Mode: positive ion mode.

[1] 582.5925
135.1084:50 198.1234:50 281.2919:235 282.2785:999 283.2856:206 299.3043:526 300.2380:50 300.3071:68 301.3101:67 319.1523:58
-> Tentatively N-[2-(hexadecanoylamino)ethyl]octadecanamide, CCCCCCCCCCCCCCCCCC(=O)NCCNC(=O)CCCCCCCCCCCCCCC or a related isomer (C36H72N2O2, [M+NH4]+). Estimated probability 0.70. Observed at 10.3 min.
Peaks:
282.2785 = C18H36NO+
Candidates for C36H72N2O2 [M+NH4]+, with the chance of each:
N-[2-(hexadecanoylamino)ethyl]octadecanamide, CCCCCCCCCCCCCCCCCC(=O)NCCNC(=O)CCCCCCCCCCCCCCC (70%)
none of these (30%)

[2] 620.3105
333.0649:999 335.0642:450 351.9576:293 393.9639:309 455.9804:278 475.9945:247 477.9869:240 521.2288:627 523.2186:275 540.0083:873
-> Ion formula probably C25H50NO16+. This spectrum alone may not be enough to confirm it. Much of the strong signal is not assigned to this ion. Observed at 11.0 min.

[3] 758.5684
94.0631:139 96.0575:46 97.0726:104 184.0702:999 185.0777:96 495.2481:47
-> Ion formula C42H81NO8P+; adduct and structure open. A better scan would help confirm this. Observed at 11.8 min.

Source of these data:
Organism: Mus musculus
Instrument: maXis
Preparation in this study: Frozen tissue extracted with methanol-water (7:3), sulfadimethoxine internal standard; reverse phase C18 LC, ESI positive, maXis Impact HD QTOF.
Sample: material: liver; extract: methanol-water (7:3); health: healthy; treatment: gavage of Glycocholic acid; background: antibiotic treated (ampicillin, vancomycin, neomycin, metronidazole); method: C18 reverse phase, ESI positive, maXis Impact HD
Data set: Antibiotic Mice All Tissue
